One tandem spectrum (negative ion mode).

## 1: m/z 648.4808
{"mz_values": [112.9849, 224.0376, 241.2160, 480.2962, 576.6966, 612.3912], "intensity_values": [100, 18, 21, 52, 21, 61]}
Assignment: Best ion formula, uncertain: C36H67NNaO7-. Another ion of the same compound would help confirm this. (p = 0.81) The spectrum may be mixed. It comes off at 412 s. Collision energy 35.
Fragment ions: m/z 480.2962 C24H43NNaO7-; m/z 241.2160 C15H29O2-; m/z 112.9849 C2H2NaO4-

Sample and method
Source: Homo sapiens
Instrument: Obitrap ID-X Tribrid
Decomposition stage: Skeletonised
Clinical group: deceased body donor
Material: tibial bone
Time: 219 days post-mortem
Method: HILIC, negative ESI, metabolomics
Project: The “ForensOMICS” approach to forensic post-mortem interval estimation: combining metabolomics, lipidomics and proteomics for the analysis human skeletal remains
